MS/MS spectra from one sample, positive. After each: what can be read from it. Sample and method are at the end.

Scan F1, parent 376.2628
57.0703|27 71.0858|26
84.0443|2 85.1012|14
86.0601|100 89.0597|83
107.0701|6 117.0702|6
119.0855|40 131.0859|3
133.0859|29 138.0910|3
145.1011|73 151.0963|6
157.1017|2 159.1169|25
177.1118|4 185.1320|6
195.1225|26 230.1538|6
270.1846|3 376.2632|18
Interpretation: Fragments with one fitting formula: 159.1169 C12H15+, 151.0963 C6H15O4+, 145.1011 C11H13+, 133.0859 C6H13O3+, 119.0855 C9H11+, 117.0702 C9H9+, 107.0701 C4H11O3+, 89.0597 C4H9O2+, 86.0601 C4H8NO+, 85.1012 C6H13+, 71.0858 C5H11+, 57.0703 C4H9+. Formula: undetermined. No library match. RT = 445 s

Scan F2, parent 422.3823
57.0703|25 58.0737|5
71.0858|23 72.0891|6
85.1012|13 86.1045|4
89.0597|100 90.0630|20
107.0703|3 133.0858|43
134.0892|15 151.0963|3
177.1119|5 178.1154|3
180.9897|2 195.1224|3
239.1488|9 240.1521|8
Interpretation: Tentatively 2-[2-[2-(2-pentadecoxyethoxy)ethoxy]ethoxy]ethanol, CCCCCCCCCCCCCCCOCCOCCOCCOCCO or a related isomer (C23H48O5, [M+NH4]+). Class: Organooxygen compounds. Confidence 0.60. RT = 446 s.
Peaks: 57.0703 C4H9+; 71.0858 C5H11+; 85.1012 C6H13+
Possible structures for C23H48O5 [M+NH4]+ (probability): 2-[2-[2-(2-pentadecoxyethoxy)ethoxy]ethoxy]ethanol, CCCCCCCCCCCCCCCOCCOCCOCCOCCO, p=60%; other, p=40%

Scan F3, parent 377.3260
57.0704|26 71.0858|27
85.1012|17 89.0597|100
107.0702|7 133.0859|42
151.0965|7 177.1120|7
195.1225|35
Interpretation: Tentatively 2-[2-[2-(2-tridecoxyethoxy)ethoxy]ethoxy]ethanol, CCCCCCCCCCCCCOCCOCCOCCOCCO or a related isomer (C21H44O5, [M+H]+). Class: Organooxygen compounds. Confidence 0.58. RT = 447 s.
Peaks: 57.0704 C4H9+; 71.0858 C5H11+; 85.1012 C6H13+; 107.0702 C4H11O3+; 151.0965 C6H15O4+; 195.1225 C8H19O5+
Possible structures for C21H44O5 [M+H]+ (probability): 2-[2-[2-(2-tridecoxyethoxy)ethoxy]ethoxy]ethanol, CCCCCCCCCCCCCOCCOCCOCCOCCO, p=58%; other, p=42%

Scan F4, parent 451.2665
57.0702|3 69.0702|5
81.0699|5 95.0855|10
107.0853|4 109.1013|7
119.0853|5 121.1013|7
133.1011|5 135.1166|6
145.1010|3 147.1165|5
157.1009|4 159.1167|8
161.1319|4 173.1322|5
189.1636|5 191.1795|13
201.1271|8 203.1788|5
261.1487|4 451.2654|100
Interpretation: Fragments with one fitting formula: 173.1322 C13H17+, 161.1319 C12H17+, 159.1167 C12H15+, 157.1009 C12H13+, 147.1165 C11H15+, 145.1010 C11H13+, 135.1166 C10H15+, 133.1011 C10H13+, 121.1013 C9H13+, 119.0853 C9H11+, 109.1013 C8H13+, 107.0853 C8H11+, 95.0855 C7H11+, 81.0699 C6H9+, 69.0702 C5H9+, 57.0702 C4H9+. Formula: undetermined. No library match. RT = 448 s

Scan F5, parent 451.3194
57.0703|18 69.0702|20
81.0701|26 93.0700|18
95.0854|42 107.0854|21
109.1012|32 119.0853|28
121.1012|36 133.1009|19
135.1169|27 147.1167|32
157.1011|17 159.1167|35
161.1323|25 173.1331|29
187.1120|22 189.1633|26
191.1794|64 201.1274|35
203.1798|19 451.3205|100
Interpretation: Fragments with one fitting formula: 161.1323 C12H17+, 159.1167 C12H15+, 157.1011 C12H13+, 147.1167 C11H15+, 135.1169 C10H15+, 133.1009 C10H13+, 121.1012 C9H13+, 119.0853 C9H11+, 109.1012 C8H13+, 107.0854 C8H11+, 95.0854 C7H11+, 93.0700 C7H9+, 81.0701 C6H9+, 69.0702 C5H9+, 57.0703 C4H9+. Formula: undetermined. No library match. RT = 449 s

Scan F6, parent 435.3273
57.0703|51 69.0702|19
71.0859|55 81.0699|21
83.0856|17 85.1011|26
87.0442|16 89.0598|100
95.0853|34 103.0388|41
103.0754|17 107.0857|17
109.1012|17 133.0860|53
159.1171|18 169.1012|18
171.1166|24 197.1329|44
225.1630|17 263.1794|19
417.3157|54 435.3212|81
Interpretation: Neutral losses: H2O to 417.3157. Fragments with one fitting formula: 171.1166 C13H15+, 169.1012 C13H13+, 159.1171 C12H15+, 133.0860 C6H13O3+, 109.1012 C8H13+, 107.0857 C8H11+, 103.0754 C5H11O2+, 103.0388 C4H7O3+, 95.0853 C7H11+, 89.0598 C4H9O2+, 87.0442 C4H7O2+, 85.1011 C6H13+, 83.0856 C6H11+, 81.0699 C6H9+, 71.0859 C5H11+, 69.0702 C5H9+, 57.0703 C4H9+. Formula: undetermined. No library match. RT = 451 s

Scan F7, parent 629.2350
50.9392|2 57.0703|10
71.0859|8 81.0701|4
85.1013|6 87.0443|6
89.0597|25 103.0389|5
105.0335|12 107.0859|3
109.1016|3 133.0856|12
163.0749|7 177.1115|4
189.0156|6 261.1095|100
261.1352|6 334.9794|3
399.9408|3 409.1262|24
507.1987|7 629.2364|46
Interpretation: Ion C34H38NaO10+, likely [M+Na]+ of C34H38O10; structure open. Confidence 0.82. RT = 451 s.
Peaks: 57.0703 C4H9+; 71.0859 C5H11+; 85.1013 C6H13+; 87.0443 C4H7O2+; 103.0389 C4H7O3+; 105.0335 C7H5O+; 163.0749 C10H11O2+; 189.0156 C8H6NaO4+; 261.1095 C13H18NaO4+; 409.1262 C21H22NaO7+; 507.1987 C27H32NaO8+; 629.2364 C34H38NaO10+ (precursor)

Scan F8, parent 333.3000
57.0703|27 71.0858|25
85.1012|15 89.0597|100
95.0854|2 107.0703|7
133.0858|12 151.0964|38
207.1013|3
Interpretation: Tentatively 2-[2-(2-tridecoxyethoxy)ethoxy]ethanol, CCCCCCCCCCCCCOCCOCCOCCO or a related isomer (C19H40O4, [M+H]+). Class: Organooxygen compounds. Confidence 0.64. RT = 453 s.
Peaks: 57.0703 C4H9+; 71.0858 C5H11+; 85.1012 C6H13+; 107.0703 C4H11O3+; 151.0964 C6H15O4+
Possible structures for C19H40O4 [M+H]+ (probability): 2-[2-(2-tridecoxyethoxy)ethoxy]ethanol, CCCCCCCCCCCCCOCCOCCOCCO, p=64%; 2-[2-[2-(11-methyldodecoxy)ethoxy]ethoxy]ethanol, CC(C)CCCCCCCCCCOCCOCCOCCO, p=4%; other, p=32%

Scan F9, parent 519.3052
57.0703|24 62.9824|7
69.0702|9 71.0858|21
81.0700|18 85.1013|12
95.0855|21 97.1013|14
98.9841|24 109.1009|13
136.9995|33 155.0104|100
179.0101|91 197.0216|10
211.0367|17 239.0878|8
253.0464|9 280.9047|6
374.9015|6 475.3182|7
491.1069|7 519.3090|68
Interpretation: Fragments with one fitting formula: 109.1009 C8H13+, 97.1013 C7H13+, 95.0855 C7H11+, 85.1013 C6H13+, 81.0700 C6H9+, 71.0858 C5H11+, 69.0702 C5H9+, 57.0703 C4H9+. Formula: undetermined. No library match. RT = 454 s

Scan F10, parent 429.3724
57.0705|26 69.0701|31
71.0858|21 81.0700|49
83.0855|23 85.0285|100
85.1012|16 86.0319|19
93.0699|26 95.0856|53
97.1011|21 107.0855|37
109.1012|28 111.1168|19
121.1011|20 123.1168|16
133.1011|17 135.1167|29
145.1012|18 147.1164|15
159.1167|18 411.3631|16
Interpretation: Fragments with one fitting formula: 159.1167 C12H15+, 147.1164 C11H15+, 145.1012 C11H13+, 135.1167 C10H15+, 133.1011 C10H13+, 123.1168 C9H15+, 121.1011 C9H13+, 111.1168 C8H15+, 109.1012 C8H13+, 107.0855 C8H11+, 97.1011 C7H13+, 95.0856 C7H11+, 93.0699 C7H9+, 85.1012 C6H13+, 85.0285 C4H5O2+, 83.0855 C6H11+, 81.0700 C6H9+, 71.0858 C5H11+, 69.0701 C5H9+. Formula: undetermined. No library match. RT = 455 s

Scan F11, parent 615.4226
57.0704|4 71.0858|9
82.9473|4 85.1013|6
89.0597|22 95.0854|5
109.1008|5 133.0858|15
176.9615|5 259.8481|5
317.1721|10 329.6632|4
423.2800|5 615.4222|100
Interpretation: Ion C35H60NaO7+, likely [M+Na]+ of C35H60O7; structure open. Confidence 0.72. RT = 455 s.
Peaks: 57.0704 C4H9+; 71.0858 C5H11+; 85.1013 C6H13+; 95.0854 C7H11+; 109.1008 C8H13+; 317.1721 C17H26NaO4+; 615.4222 C35H60NaO7+ (precursor)

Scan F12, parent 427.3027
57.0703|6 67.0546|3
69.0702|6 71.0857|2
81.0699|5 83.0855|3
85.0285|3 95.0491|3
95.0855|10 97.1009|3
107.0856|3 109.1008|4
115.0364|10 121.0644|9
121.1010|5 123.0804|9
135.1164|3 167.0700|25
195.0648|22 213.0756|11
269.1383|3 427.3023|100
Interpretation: Fragments with one fitting formula: 135.1164 C10H15+, 123.0804 C8H11O+, 121.1010 C9H13+, 121.0644 C8H9O+, 109.1008 C8H13+, 107.0856 C8H11+, 97.1009 C7H13+, 95.0855 C7H11+, 95.0491 C6H7O+, 85.0285 C4H5O2+, 83.0855 C6H11+, 81.0699 C6H9+, 71.0857 C5H11+, 69.0702 C5H9+, 67.0546 C5H7+, 57.0703 C4H9+. Ranked ion formulas (unconfirmed): C22H44NaO6+ (96% of fragment height). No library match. RT = 455 s

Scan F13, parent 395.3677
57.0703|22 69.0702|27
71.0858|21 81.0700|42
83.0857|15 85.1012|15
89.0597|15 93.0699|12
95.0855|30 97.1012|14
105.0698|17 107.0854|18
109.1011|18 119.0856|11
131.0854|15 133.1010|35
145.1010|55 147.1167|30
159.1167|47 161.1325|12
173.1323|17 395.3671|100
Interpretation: Ion C29H47+, likely [M+H-2H2O]+ of C29H50O2; structure open. Class: Steroids and steroid derivatives. Confidence 0.86. RT = 457 s.
Peaks: 57.0703 C4H9+; 69.0702 C5H9+; 71.0858 C5H11+; 81.0700 C6H9+; 83.0857 C6H11+; 85.1012 C6H13+; 93.0699 C7H9+; 95.0855 C7H11+; 97.1012 C7H13+; 105.0698 C8H9+; 107.0854 C8H11+; 109.1011 C8H13+; 119.0856 C9H11+; 131.0854 C10H11+; 133.1010 C10H13+; 145.1010 C11H13+; 147.1167 C11H15+; 159.1167 C12H15+; 161.1325 C12H17+; 173.1323 C13H17+; 395.3671 C29H47+ (precursor)

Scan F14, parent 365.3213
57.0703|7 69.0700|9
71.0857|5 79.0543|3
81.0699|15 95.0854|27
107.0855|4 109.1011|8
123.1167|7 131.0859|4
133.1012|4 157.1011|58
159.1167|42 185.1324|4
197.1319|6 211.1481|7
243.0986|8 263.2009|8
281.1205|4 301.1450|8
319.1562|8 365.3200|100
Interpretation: Best ion formula, uncertain: C27H41+. Confidence 0.78. RT = 457 s.
Peaks: 57.0703 C4H9+; 69.0700 C5H9+; 71.0857 C5H11+; 79.0543 C6H7+; 81.0699 C6H9+; 95.0854 C7H11+; 107.0855 C8H11+; 109.1011 C8H13+; 123.1167 C9H15+; 131.0859 C10H11+; 133.1012 C10H13+; 157.1011 C12H13+; 159.1167 C12H15+; 185.1324 C14H17+; 197.1319 C15H17+; 211.1481 C16H19+; 365.3200 C27H41+ (precursor)

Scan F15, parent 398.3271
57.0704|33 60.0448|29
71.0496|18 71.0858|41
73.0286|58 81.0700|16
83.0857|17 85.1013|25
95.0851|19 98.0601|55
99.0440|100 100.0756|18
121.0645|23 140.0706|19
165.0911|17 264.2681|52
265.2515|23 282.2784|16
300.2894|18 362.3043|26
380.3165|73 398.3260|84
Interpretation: Best ion formula, uncertain: C23H44NO4+. Confidence 0.89. RT = 458 s.
Peaks: 57.0704 C4H9+; 60.0448 C2H6NO+; 71.0496 C4H7O+; 71.0858 C5H11+; 73.0286 C3H5O2+; 81.0700 C6H9+; 83.0857 C6H11+; 85.1013 C6H13+; 95.0851 C7H11+; 98.0601 C5H8NO+; 99.0440 C5H7O2+; 100.0756 C5H10NO+; 121.0645 C8H9O+; 140.0706 C7H10NO2+; 165.0911 C10H13O2+; 264.2681 C18H34N+; 265.2515 C18H33O+; 282.2784 C18H36NO+; 300.2894 C18H38NO2+ loss of C5H6O2; 362.3043 C23H40NO2+ loss of 2 H2O; 380.3165 C23H42NO3+ loss of H2O; 398.3260 C23H44NO4+ (precursor)

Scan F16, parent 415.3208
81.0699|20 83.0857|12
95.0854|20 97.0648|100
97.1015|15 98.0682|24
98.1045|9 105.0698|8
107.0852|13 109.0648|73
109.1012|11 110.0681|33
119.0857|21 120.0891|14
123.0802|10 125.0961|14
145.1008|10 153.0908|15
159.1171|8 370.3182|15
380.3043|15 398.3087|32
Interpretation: Ion C27H43O3+, likely [M+H]+ of C27H42O3; structure open. Class: Steroids and steroid derivatives. Confidence 0.79. RT = 458 s.
Peaks: 81.0699 C6H9+; 83.0857 C6H11+; 95.0854 C7H11+; 97.0648 C6H9O+; 97.1015 C7H13+; 105.0698 C8H9+; 107.0852 C8H11+; 109.0648 C7H9O+; 109.1012 C8H13+; 119.0857 C9H11+; 123.0802 C8H11O+; 125.0961 C8H13O+; 145.1008 C11H13+; 153.0908 C9H13O2+; 159.1171 C12H15+
Possible structures for C27H42O3 [M+H]+ (probability): Delta4-dafachronate, CC(CCCC(C)C1CCC2C3CCC4=CC(=O)CCC4(C)C3CCC12C)C(=O)O, p=7%; CC(CCCC(C)C1CCC2C3CCC4=CC(=O)CCC4(C)C3CCC12C)=C(O)O, p=6%; CCCCCCCC(=O)OC1CCC2C3CCC4=CC(=O)CCC4(C)C3CCC12C, p=3%; 20S-Hydroxycholest-4-en-3,16-dione, CC(C)CCCC(C)(O)C1C(=O)CC2C3CCC4=CC(=O)CCC4(C)C3CCC21C, p=3%; other, p=81%

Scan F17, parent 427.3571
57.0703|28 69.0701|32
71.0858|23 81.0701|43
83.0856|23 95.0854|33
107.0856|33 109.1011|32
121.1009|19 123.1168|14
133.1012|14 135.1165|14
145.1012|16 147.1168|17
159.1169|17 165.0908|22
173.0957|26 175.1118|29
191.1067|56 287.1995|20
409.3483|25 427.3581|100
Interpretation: Fragments with one fitting formula: 159.1169 C12H15+, 147.1168 C11H15+, 145.1012 C11H13+, 135.1165 C10H15+, 133.1012 C10H13+, 123.1168 C9H15+, 121.1009 C9H13+, 109.1011 C8H13+, 107.0856 C8H11+, 95.0854 C7H11+, 83.0856 C6H11+, 81.0701 C6H9+, 71.0858 C5H11+, 69.0701 C5H9+, 57.0703 C4H9+. Formula: undetermined. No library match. RT = 460 s

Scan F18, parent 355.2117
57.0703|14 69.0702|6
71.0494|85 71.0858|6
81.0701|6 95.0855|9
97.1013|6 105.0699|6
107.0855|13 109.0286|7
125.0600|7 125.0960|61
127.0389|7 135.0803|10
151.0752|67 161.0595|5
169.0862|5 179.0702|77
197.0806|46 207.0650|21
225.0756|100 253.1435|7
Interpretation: Ion C19H31O6+, likely [M+H]+ of C19H30O6; structure open. Confidence 0.82. RT = 461 s.
Peaks: 57.0703 C4H9+; 69.0702 C5H9+; 71.0494 C4H7O+; 71.0858 C5H11+; 81.0701 C6H9+; 95.0855 C7H11+; 97.1013 C7H13+; 105.0699 C8H9+; 107.0855 C8H11+; 109.0286 C6H5O2+; 125.0600 C7H9O2+; 125.0960 C8H13O+; 127.0389 C6H7O3+; 135.0803 C9H11O+; 151.0752 C9H11O2+; 161.0595 C10H9O2+; 169.0862 C9H13O3+; 179.0702 C10H11O3+; 197.0806 C10H13O4+; 225.0756 C11H13O5+; 253.1435 C14H21O4+

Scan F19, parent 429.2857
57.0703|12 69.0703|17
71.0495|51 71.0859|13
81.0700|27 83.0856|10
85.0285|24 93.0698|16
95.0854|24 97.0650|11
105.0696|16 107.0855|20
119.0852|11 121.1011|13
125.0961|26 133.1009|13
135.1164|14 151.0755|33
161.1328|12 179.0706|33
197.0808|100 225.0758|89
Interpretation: Ion C23H41O7+, likely [M+H]+ of C23H40O7; structure open. This scan alone may not settle the call. Confidence 0.81. RT = 462 s.
Peaks: 57.0703 C4H9+; 69.0703 C5H9+; 71.0495 C4H7O+; 71.0859 C5H11+; 81.0700 C6H9+; 83.0856 C6H11+; 85.0285 C4H5O2+; 93.0698 C7H9+; 95.0854 C7H11+; 97.0650 C6H9O+; 105.0696 C8H9+; 107.0855 C8H11+; 119.0852 C9H11+; 121.1011 C9H13+; 125.0961 C8H13O+; 133.1009 C10H13+; 135.1164 C10H15+; 151.0755 C9H11O2+; 161.1328 C12H17+; 179.0706 C10H11O3+; 197.0808 C10H13O4+; 225.0758 C11H13O5+

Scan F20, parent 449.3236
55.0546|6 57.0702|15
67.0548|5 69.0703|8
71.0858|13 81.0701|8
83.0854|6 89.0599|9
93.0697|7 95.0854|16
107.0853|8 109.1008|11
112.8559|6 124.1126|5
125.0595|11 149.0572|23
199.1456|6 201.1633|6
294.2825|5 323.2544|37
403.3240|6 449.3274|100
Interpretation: Fragments with one fitting formula: 125.0595 C7H9O2+, 109.1008 C8H13+, 107.0853 C8H11+, 95.0854 C7H11+, 93.0697 C7H9+, 89.0599 C4H9O2+, 83.0854 C6H11+, 81.0701 C6H9+, 71.0858 C5H11+, 69.0703 C5H9+, 57.0702 C4H9+, 55.0546 C4H7+. Formula: undetermined. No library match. RT = 464 s

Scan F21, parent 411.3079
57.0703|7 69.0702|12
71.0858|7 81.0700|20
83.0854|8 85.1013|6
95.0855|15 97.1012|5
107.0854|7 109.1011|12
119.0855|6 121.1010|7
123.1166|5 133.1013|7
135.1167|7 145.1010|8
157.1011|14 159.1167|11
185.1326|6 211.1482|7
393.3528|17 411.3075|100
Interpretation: Fragments with one fitting formula: 159.1167 C12H15+, 157.1011 C12H13+, 145.1010 C11H13+, 135.1167 C10H15+, 133.1013 C10H13+, 123.1166 C9H15+, 121.1010 C9H13+, 119.0855 C9H11+, 109.1011 C8H13+, 107.0854 C8H11+, 97.1012 C7H13+, 95.0855 C7H11+, 85.1013 C6H13+, 83.0854 C6H11+, 81.0700 C6H9+, 71.0858 C5H11+, 69.0702 C5H9+, 57.0703 C4H9+. Formula: undetermined. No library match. RT = 464 s

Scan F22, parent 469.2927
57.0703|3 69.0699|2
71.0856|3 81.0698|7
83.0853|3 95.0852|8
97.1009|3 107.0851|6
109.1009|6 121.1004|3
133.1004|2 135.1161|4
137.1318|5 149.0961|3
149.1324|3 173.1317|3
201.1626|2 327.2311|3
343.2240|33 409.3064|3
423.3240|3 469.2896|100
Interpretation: Fragments with one fitting formula: 149.1324 C11H17+, 149.0961 C10H13O+, 109.1009 C8H13+, 107.0851 C8H11+, 97.1009 C7H13+, 95.0852 C7H11+, 83.0853 C6H11+, 81.0698 C6H9+, 71.0856 C5H11+, 69.0699 C5H9+, 57.0703 C4H9+. Formula: undetermined. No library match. RT = 466 s

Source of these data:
Source given for the study: environmental samples
MS platform: Q Exactive
Study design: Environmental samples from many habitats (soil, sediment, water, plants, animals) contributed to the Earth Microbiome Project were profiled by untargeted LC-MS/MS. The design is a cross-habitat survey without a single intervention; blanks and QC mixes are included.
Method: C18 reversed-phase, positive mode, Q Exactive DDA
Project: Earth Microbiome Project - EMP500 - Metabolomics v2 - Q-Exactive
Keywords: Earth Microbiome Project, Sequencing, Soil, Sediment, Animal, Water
